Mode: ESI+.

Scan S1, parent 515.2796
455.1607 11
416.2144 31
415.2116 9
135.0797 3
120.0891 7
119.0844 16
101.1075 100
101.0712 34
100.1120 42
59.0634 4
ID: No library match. No formula scored well. Low-mass fragments fit 101.1075 C5H13N2+, 101.0712 C4H9N2O+, 100.1120 C6H14N+. Retention time: 36 s.

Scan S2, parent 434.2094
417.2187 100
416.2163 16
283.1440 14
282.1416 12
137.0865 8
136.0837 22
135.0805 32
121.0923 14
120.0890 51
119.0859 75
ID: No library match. No formula scored well. Low-mass fragments fit 119.0859 C9H11+. Retention time: 39 s.

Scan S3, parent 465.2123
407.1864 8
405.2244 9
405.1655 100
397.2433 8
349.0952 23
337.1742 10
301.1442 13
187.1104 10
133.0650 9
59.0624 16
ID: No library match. Formula candidates: C25H29N4O5+, score 0.10. Retention time: 59 s.

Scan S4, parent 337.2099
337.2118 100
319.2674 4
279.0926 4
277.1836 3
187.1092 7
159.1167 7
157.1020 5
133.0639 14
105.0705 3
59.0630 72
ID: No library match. No formula scored well. Low-mass fragments fit 159.1167 C12H15+. Retention time: 61 s.

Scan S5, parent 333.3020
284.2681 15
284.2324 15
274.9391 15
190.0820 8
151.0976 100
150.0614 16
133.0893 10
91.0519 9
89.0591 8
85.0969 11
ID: Ion formula C19H41O4+; adduct and structure open. A better scan would help confirm this. Retention time: 134 s.

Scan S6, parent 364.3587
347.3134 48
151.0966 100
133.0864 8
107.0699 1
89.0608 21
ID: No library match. No formula scored well. Low-mass fragments fit 133.0864 C6H13O3+, 89.0608 C4H9O2+. Often a marker: 89.0608 (polyethylene glycol unit); isomers are possible. Retention time: 166 s.

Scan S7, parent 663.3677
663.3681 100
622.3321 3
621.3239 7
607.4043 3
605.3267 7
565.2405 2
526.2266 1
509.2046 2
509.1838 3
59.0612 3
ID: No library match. No formula scored well. Mass differences fit C3H6 to 621.3239. Low-mass fragments fit 59.0612 C2H7N2+. Retention time: 279 s.

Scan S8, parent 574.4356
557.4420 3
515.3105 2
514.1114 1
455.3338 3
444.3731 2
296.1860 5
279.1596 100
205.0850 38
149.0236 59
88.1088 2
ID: Tentative composition C31H61N2O5S+. The selected precursor is its M+1 isotope peak. (p = 0.65). Retention time: 305 s.

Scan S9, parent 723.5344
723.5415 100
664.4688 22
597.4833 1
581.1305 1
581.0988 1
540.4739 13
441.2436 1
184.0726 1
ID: Likely formula C39H77N2O6P ([M+Na]+, ion C39H77N2NaO6P+). Likely class: Sphingolipids. (p = 0.84). Retention time: 317 s.
Fragment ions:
- 723.5415: precursor
- 664.4688: C36H68NNaO6P+ (loss of C3H9N)

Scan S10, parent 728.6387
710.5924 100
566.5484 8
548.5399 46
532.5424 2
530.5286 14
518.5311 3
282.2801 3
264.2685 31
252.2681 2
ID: Tentative composition C43H86NO7+. Retention time: 405 s.

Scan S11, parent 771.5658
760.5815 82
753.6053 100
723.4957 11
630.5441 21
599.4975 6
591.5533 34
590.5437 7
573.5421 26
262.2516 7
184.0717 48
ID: Tentative composition C42H80N2O8P+. Another ion of the same compound would help confirm this. Retention time: 411 s.

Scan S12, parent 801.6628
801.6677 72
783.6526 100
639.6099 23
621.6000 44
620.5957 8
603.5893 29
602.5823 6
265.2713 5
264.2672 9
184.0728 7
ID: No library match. No formula scored well. Mass differences fit H2O to 783.6526, C6H10O5 to 639.6099, C6H12O6 to 621.6000. Retention time: 461 s.

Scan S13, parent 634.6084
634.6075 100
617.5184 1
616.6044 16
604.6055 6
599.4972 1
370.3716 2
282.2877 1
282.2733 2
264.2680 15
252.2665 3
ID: Tentatively the lipid Cer 41:2;O2 (C41H79NO3, [M+H]+). (p = 0.72). Retention time: 482 s.
Fragment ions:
- 634.6075: precursor
- 616.6044: C41H78NO2+ (loss of H2O)
- 604.6055: C40H78NO2+ (loss of CH2O)
- 264.2680: C18H34N+
- 252.2665: C17H34N+

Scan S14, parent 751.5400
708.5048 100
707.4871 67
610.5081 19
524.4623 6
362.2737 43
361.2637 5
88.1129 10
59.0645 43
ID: Tentative composition C49H76KO3+. Another ion of the same compound would help confirm this. Retention time: 550 s.

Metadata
Organism: Mus musculus
Time: 16 weeks of age
Treatment: high-fat diet
Strain: C57BL/6
Material: sciatic nerve
Title: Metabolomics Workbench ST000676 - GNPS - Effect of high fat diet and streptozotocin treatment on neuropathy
